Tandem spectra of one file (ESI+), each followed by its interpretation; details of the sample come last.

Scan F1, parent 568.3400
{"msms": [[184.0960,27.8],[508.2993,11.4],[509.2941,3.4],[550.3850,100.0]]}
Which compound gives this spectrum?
Ion formula C30H51NO7P+; adduct and structure open. This scan alone may not settle the call. Some main peaks are unassigned, so the spectrum may be mixed. Observed at 6.5 min.

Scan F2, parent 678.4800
{"msms": [[121.0649,11.0,"C8H9O+"],[131.0706,9.9,"C6H11O3+"],[133.0862,100.0,"C6H13O3+"],[147.0807,9.8,"C10H11O+"],[149.0963,5.0,"C10H13O+"],[163.1120,3.6],[165.0913,20.1,"C10H13O2+"],[175.0968,6.4,"C8H15O4+"],[177.1124,30.3,"C8H17O4+"],[191.1069,6.5,"C12H15O2+"],[193.1226,4.3,"C12H17O2+"],[209.1175,10.0,"C12H17O3+"],[211.1332,4.2,"C12H19O3+"],[221.1391,5.3,"C10H21O5+"],[247.2062,40.6,"C17H27O+"],[273.2219,9.2,"C19H29O+"],[289.2531,4.3,"C20H33O+"],[291.2324,81.0,"C19H31O2+"],[317.2480,4.3,"C21H33O2+"],[335.2588,9.4,"C21H35O3+"],[661.4529,6.5,"C35H65O11+ (NH3 lost)"],[678.4874,4.5,"C35H68NO11+ precursor"]]}
What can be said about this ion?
Tentatively CCCCCCCCCc1ccc(OCCOCCOCCOCCOCCOCCOCCOCCOCCOCCO)cc1 or a related isomer (C35H64O11, [M+NH4]+). Observed at 6.5 min.
Structure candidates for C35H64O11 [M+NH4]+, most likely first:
  0.34 CCCCCCCCCc1ccc(OCCOCCOCCOCCOCCOCCOCCOCCOCCOCCO)cc1
  0.06 CC(C)CC(C)CC(C)c1ccc(OCCOCCOCCOCCOCCOCCOCCOCCOCCOCCO)cc1
  0.06 CCC(C)CCC(CC)c1ccc(OCCOCCOCCOCCOCCOCCOCCOCCOCCOCCO)cc1
  0.04 CCCCCCC(C)(C)c1ccc(OCCOCCOCCOCCOCCOCCOCCOCCOCCOCCO)cc1
  0.03 CC(C)CCCCCCc1ccc(OCCOCCOCCOCCOCCOCCOCCOCCOCCOCCO)cc1
  0.47 not listed

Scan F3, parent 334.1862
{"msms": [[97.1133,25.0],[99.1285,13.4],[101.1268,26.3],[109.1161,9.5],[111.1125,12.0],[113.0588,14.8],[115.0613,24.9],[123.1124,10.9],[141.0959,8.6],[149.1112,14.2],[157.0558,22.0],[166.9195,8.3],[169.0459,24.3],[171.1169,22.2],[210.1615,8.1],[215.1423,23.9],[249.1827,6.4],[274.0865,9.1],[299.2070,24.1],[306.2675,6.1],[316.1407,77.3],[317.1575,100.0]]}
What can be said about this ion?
Best ion formula, uncertain: C15H28NO7+. This scan alone may not settle the call. Observed at 6.5 min.

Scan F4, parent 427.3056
{"msms": [[93.0698,5.0,"C7H9+"],[119.0492,2.0],[121.0649,100.0,"C8H9O+"],[133.0861,84.8],[147.0806,16.0,"C10H11O+"],[149.0960,2.5],[165.0912,94.9,"C10H13O2+"],[177.1125,11.2],[185.1174,3.8],[191.1073,2.4],[203.1281,2.7],[209.1175,32.4,"C12H17O3+"],[227.1280,8.5,"C12H19O4+"],[233.1903,46.4,"C16H25O+"],[271.1543,8.3,"C14H23O5+"],[277.2166,51.3,"C18H29O2+"],[315.1805,49.2,"C16H27O6+"],[427.3082,2.2,"C24H43O6+ precursor"]]}
Best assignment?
Tentatively CC(C)(C)CC(C)(C)c1ccc(OCCOCCOCCOCCOCCO)cc1 (C24H42O6, [M+H]+). Observed at 6.3 min.
Structure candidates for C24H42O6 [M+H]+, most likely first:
  0.69 CC(C)(C)CC(C)(C)c1ccc(OCCOCCOCCOCCOCCO)cc1
  0.04 CCCCCC(C)(C)c1ccc(OCCOCCOCCOCCOCCO)cc1
  0.27 not listed

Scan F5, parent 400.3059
{"msms": [[121.0650,24.9,"C8H9O+"],[133.0863,21.3],[133.9635,2.1],[143.0098,3.9],[147.0799,2.2],[165.0914,39.6,"C10H13O2+"],[177.1128,5.0],[183.1016,5.2,"C10H15O3+"],[199.0730,19.6],[200.0765,7.3],[209.1173,17.4,"C12H17O3+"],[233.1911,5.5],[271.1542,100.0,"C14H23O5+"],[277.2177,8.1],[294.8634,2.6],[300.1667,3.7],[301.2542,2.2],[311.2926,5.0],[352.0302,2.1],[383.2757,3.8]]}
What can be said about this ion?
Likely Triton X-45(n=4), CC(C)(C)CC(C)(C)c1ccc(OCCOCCOCCOCCO)cc1 (C22H38O5, [M+NH4]+). Observed at 6.3 min.
Structure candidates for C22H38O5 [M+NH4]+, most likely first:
  0.73 Triton X-45(n=4), CC(C)(C)CC(C)(C)c1ccc(OCCOCCOCCOCCO)cc1
  0.04 CCCCCC(C)(C)c1ccc(OCCOCCOCCOCCO)cc1
  0.23 not listed

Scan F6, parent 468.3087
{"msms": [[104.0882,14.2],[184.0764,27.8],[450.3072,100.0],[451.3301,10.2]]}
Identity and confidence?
Ion formula C22H47NO7P+; adduct and structure open. This scan alone may not settle the call. Some main peaks are unassigned, so the spectrum may be mixed. Observed at 6.4 min.

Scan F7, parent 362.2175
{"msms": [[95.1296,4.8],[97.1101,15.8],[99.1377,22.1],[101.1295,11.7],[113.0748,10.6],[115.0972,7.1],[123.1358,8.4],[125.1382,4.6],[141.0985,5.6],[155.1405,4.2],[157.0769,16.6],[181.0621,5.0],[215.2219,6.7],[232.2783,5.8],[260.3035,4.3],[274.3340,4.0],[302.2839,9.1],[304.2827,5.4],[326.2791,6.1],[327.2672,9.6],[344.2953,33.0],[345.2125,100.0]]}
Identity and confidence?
Ion formula C17H32NO7+; adduct and structure open. This scan alone may not settle the call. Observed at 6.3 min.

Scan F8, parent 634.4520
{"msms": [[121.0649,23.2,"C8H9O+"],[131.0706,6.2,"C6H11O3+"],[133.0862,100.0,"C6H13O3+"],[135.0809,2.7],[147.0807,14.2,"C10H11O+"],[149.0964,6.9,"C10H13O+"],[163.1121,4.0,"C11H15O+"],[165.0913,28.4,"C10H13O2+"],[167.1071,3.5],[175.0970,3.3],[177.1124,25.0,"C8H17O4+"],[191.1071,5.5,"C12H15O2+"],[193.1224,3.6],[209.1177,11.7,"C12H17O3+"],[211.1330,3.2],[221.1392,3.2],[247.2061,57.2,"C17H27O+"],[273.2218,7.6,"C19H29O+"],[289.2529,3.6],[291.2324,85.7,"C19H31O2+"],[335.2588,5.2,"C21H35O3+"],[491.2854,2.8]]}
Identity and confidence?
Tentatively Nonoxynol-9, CCCCCCCCCc1ccc(OCCOCCOCCOCCOCCOCCOCCOCCOCCO)cc1 (C33H60O10, [M+NH4]+). Observed at 6.5 min.
Structure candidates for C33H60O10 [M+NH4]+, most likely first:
  0.52 Nonoxynol-9, CCCCCCCCCc1ccc(OCCOCCOCCOCCOCCOCCOCCOCCOCCO)cc1
  0.07 CCC(C)CCC(CC)c1ccc(OCCOCCOCCOCCOCCOCCOCCOCCOCCO)cc1
  0.06 CCC(C)CC(C)(CC)c1ccc(OCCOCCOCCOCCOCCOCCOCCOCCOCCO)cc1
  0.05 CCCCCCC(C)(C)c1ccc(OCCOCCOCCOCCOCCOCCOCCOCCOCCO)cc1
  0.30 not listed

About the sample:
MS platform: LTQ Velos ETD
Method: LC-MS/MS lipidomics positive mode
Run type: pooled QC
Title: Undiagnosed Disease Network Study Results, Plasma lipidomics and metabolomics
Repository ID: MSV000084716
